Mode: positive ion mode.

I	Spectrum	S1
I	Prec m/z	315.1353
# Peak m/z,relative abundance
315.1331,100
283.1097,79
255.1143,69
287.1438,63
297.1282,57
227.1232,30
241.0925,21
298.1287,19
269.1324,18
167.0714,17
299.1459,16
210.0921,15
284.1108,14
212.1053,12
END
C17H19N2O4+; most likely C17H18N2O4 as [M+H]+. No structure assigned. Observed at 255 s.

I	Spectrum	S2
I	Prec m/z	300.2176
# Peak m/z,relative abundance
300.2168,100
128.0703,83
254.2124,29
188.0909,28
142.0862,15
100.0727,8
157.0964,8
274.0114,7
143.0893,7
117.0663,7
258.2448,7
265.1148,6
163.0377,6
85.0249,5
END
The ion is C16H30NO4+. This scan alone may not settle the call. Observed at 259 s.
Annotated peaks: 128.0703 C6H10NO2+; 142.0862 C7H12NO2+; 254.2124 C15H28NO2+ (loss of CH2O2); 300.2168 C16H30NO4+ (precursor)

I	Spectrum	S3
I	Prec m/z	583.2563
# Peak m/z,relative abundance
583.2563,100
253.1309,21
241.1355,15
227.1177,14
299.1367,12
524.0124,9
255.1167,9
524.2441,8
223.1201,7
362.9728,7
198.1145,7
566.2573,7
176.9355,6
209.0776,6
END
Ion formula probably C33H35N4O6+. Likely class: Tetrapyrroles and derivatives. Observed at 249 s.
Annotated peaks: 198.1145 C10H16NO3+; 209.0776 C6H13N2O6+; 223.1201 C10H15N4O2+; 227.1177 C14H15N2O+; 241.1355 C15H17N2O+; 253.1309 C11H17N4O3+; 255.1167 C20H15+; 299.1367 C12H19N4O5+; 566.2573 C33H34N4O5+•; 583.2563 C33H35N4O6+ (precursor)
Chance of each structure for C33H34N4O6 [M+H]+: C=Cc1c(C=C2NC(=O)C(CCC(=O)O)=C2C)[nH]c(C=c2[nH]c(=CC3=NC(=O)C(CCC(=O)O)=C3C)c(C)c2C=C)c1C: 0.15; C=CC1=C(C)C(=Cc2[nH]c(C=C3NC(=O)C(CCC(=O)O)=C3C)c(C)c2C=C)N=C1C=C1NC(=O)C(CCC(=O)O)=C1C: 0.07; C=CC1=C(C)C(C=c2[nH]c(=Cc3[nH]c(C=C4NC(=O)C(C)=C4CCC(=O)O)c(CCC(=O)O)c3C)c(C)c2C=C)=NC1=O: 0.07; other: 0.71

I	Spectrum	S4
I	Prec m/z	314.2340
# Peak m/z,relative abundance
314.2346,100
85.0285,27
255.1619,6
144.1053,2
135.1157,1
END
The ion is C17H32NO4+. This scan alone may not settle the call. Observed at 265 s.
Annotated peaks: 85.0285 C4H5O2+; 314.2346 C17H32NO4+ (precursor)

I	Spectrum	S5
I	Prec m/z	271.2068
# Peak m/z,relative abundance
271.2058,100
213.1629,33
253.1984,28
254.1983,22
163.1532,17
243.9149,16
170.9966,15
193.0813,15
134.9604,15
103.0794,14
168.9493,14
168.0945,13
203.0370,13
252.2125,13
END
Ion formula probably C19H27O+. Some main peaks are unassigned, so the spectrum may be mixed. Observed at 264 s.

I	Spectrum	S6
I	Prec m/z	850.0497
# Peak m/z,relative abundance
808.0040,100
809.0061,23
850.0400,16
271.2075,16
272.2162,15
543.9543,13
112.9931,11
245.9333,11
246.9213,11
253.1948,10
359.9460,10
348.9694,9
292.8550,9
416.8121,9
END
Neutral losses: C3H6 to 808.0040. Observed at 262 s.

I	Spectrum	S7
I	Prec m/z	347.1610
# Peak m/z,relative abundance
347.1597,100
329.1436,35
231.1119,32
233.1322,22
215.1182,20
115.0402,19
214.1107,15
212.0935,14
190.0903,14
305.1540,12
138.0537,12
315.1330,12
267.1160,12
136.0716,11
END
C18H23N2O5+; most likely C18H22N2O5 as [M+H]+. No structure assigned. This scan alone may not settle the call. Observed at 250 s.
Annotated peaks: 115.0402 C5H7O3+; 212.0935 C10H14NO4+; 214.1107 C13H14N2O+•; 215.1182 C13H15N2O+; 315.1330 C17H19N2O4+ (loss of CH4O); 347.1597 C18H23N2O5+ (precursor)

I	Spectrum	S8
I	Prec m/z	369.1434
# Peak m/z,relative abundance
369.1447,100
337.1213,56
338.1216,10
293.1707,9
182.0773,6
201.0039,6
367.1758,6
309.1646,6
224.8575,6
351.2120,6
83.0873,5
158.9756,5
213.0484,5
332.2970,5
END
The ion is C18H22N2NaO5+. Another ion of the same compound would help confirm this. Observed at 255 s.

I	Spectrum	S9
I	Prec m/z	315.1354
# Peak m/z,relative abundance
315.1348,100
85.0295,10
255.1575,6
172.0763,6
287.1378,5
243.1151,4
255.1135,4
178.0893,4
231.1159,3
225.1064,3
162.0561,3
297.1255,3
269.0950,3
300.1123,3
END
Ion formula probably C17H19N2O4+. This scan alone may not settle the call. Observed at 262 s.

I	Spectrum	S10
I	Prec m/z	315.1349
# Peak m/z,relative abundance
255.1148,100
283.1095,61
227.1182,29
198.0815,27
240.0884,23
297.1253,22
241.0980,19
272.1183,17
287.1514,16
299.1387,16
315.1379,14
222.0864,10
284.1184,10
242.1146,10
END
[M+H]+ of C17H18N2O4, probably DMCM, CCc1c(C(=O)OC)ncc2[nH]c3cc(OC)c(OC)cc3c12. Observed at 254 s.
Annotated peaks: 227.1182 C14H15N2O+ (loss of C3H4O3); 241.0980 C14H13N2O2+ (loss of C3H6O2); 255.1148 C15H15N2O2+ (loss of C2H4O2); 283.1095 C16H15N2O3+ (loss of CH4O); 297.1253 C17H17N2O3+ (loss of H2O); 315.1379 C17H19N2O4+ (precursor)
Chance of each structure for C17H18N2O4 [M+H]+: DMCM, CCc1c(C(=O)OC)ncc2[nH]c3cc(OC)c(OC)cc3c12: 0.78; COC(=O)C=C1c2[nH]c3cc(OC)ccc3c2CCN1C(C)=O: 0.03; other: 0.19

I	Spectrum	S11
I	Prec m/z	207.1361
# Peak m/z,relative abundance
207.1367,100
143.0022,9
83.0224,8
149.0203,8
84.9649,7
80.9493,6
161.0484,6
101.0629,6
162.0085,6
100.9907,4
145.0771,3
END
Ion formula probably C11H20NaO2+. Another ion of the same compound would help confirm this. Observed at 245 s.

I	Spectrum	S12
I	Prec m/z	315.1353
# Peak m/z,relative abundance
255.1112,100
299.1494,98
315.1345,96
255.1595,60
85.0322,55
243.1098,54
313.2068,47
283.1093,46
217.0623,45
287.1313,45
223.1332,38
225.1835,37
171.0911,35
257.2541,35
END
C17H19N2O4+; most likely C17H18N2O4 as [M+H]+. No structure assigned. Observed at 256 s.

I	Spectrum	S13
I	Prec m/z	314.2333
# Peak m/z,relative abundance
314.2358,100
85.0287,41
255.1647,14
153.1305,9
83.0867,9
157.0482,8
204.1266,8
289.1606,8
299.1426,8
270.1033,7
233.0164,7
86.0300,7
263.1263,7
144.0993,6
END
The ion is C17H32NO4+. Observed at 260 s.

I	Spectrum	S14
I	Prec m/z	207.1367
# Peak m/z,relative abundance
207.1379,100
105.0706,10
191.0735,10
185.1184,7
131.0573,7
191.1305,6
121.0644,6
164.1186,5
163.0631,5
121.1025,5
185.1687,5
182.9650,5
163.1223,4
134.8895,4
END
No annotation. Observed at 248 s.

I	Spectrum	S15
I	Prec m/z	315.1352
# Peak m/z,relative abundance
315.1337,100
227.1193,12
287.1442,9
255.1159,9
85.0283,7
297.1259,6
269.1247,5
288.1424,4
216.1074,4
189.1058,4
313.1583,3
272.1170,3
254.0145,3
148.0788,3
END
C17H19N2O4+; most likely C17H18N2O4 as [M+H]+. No structure assigned. Observed at 263 s.

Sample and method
Source: Homo sapiens
MS platform: maXis 4G
Preparation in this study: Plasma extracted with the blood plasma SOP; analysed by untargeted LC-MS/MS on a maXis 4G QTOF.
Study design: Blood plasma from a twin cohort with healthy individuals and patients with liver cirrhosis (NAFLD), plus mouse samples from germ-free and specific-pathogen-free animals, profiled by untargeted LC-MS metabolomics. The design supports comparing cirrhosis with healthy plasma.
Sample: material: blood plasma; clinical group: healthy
Data set: Nobel twin study blood plasma
